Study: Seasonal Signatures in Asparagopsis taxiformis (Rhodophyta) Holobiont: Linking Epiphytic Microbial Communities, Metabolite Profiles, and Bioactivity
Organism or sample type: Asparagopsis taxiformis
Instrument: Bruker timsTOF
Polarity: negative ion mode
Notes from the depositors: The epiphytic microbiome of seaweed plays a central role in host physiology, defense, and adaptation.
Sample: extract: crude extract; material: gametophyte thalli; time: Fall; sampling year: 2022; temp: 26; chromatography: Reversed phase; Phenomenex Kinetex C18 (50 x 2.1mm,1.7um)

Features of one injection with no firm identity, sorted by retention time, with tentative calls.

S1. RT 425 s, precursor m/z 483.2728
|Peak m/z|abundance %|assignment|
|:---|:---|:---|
|255.2327|100.00|C16H31O2-|
|227.0335|16.08|C6H12O7P-|
|126.9036|12.56||
|400.8708|11.56||
|245.0420|11.30||
|483.2745|9.55|precursor|
Tentatively the lipid LPG 16:0 (C22H45O9P, [M-H]-). (p = 0.52)

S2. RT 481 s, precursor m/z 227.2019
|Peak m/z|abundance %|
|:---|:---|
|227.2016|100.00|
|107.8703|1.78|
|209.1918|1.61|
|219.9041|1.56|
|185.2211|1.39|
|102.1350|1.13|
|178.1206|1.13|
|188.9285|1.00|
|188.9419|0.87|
Tentative composition C14H27O2-.

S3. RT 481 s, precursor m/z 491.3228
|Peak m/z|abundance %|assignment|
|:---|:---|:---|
|255.2332|100.00|C16H31O2-|
|126.9042|26.73||
|253.0945|20.23||
|256.2403|20.23||
|113.0248|10.70|C5H5O3-|
|449.7989|9.53||
Tentatively the lipid MGMG 16:0 (C25H48O9, [M-H]-). A better scan would help confirm this. (p = 0.52)

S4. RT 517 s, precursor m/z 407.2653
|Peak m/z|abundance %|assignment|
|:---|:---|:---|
|389.2552|100.00|C20H37O7- (H2O lost)|
|407.2662|35.62|precursor|
|390.2562|25.10||
|391.2375|9.23||
|391.2535|8.37||
Tentative composition C20H39O8-. A better scan would help confirm this. (p = 0.79)

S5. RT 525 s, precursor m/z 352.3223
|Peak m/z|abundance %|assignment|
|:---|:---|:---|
|334.3130|100.00|C22H40NO- (H2O lost)|
|226.1814|42.85|C13H24NO2- (C9H18 lost)|
|305.1925|25.51||
Likely formula C22H43NO2 ([M-H]-, ion C22H42NO2-). (p = 0.85).
Chance of each structure for C22H43NO2 [M-H]-: 4-[[(Z)-octadec-9-enyl]amino]butanoic acid, CCCCCCCCC=CCCCCCCCCNCCCC(=O)O, p=0.10; CCCCCCC=CCCCCCCCCNCCCCCC(=O)O (in silico), p=0.03; none of these, p=0.87

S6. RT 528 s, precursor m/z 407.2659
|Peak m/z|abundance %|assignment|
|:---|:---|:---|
|389.2534|100.00|C20H37O7- (H2O lost)|
|390.2549|45.63||
|407.2672|43.70|precursor|
|311.2807|10.93||
|391.2261|10.44||
Tentative composition C20H39O8-. A better scan would help confirm this. (p = 0.82)

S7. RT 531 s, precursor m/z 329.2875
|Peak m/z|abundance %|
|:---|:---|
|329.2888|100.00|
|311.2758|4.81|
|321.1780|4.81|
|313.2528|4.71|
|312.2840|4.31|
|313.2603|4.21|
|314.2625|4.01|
Tentative composition C20H41OS-. A better scan would help confirm this.

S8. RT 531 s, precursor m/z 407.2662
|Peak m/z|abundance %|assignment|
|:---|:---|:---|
|389.2543|100.00|C20H37O7- (H2O lost)|
|407.2690|40.19|precursor|
|390.2571|19.81||
|388.2768|7.71||
Tentative composition C20H39O8-. A better scan would help confirm this. (p = 0.79)

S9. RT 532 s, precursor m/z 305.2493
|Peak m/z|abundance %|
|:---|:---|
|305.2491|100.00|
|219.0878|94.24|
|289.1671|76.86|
Tentative composition C20H33O2-. A better scan would help confirm this. The spectrum may be mixed.

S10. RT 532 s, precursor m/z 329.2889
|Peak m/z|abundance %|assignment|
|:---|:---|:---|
|329.2890|100.00|precursor|
|313.2570|15.50|C19H37OS- (CH4 lost)|
|311.2775|6.26|C20H39S- (H2O lost)|
|314.2616|3.28||
Tentative composition C20H41OS-. A better scan would help confirm this. (p = 0.77)

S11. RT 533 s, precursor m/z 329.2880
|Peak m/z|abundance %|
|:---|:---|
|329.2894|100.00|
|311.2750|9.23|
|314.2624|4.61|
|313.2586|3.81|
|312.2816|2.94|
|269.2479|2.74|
Tentative composition C20H41OS-. A better scan would help confirm this.

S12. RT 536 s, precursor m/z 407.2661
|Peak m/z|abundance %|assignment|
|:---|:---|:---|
|389.2551|100.00|C20H37O7- (H2O lost)|
|407.2639|24.88|precursor|
|390.2553|21.29||
|152.9687|9.23|C2HO8-|
Tentative composition C20H39O8-. A better scan would help confirm this. (p = 0.79)

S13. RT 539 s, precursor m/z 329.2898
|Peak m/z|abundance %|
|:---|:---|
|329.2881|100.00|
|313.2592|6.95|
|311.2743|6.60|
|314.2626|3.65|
Tentative composition C20H41OS-. A better scan would help confirm this.

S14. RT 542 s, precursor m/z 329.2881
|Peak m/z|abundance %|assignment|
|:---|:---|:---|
|329.2896|100.00|precursor|
|313.2578|11.09|C19H37OS- (CH4 lost)|
|311.2793|5.91||
|314.2628|2.71||
|312.2792|2.46||
Tentative composition C20H41OS-. A better scan would help confirm this. (p = 0.79)

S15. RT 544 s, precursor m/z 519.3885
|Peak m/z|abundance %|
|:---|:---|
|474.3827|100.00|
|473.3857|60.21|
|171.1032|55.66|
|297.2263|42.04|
The ion is C28H55O8-. A better scan would help confirm this.

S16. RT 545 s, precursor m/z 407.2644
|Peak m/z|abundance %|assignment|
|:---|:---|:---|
|389.2543|100.00|C20H37O7- (H2O lost)|
|407.2650|37.40|precursor|
|390.2527|16.53||
|391.2360|6.10||
The ion is C20H39O8-. A better scan would help confirm this. (p = 0.91)
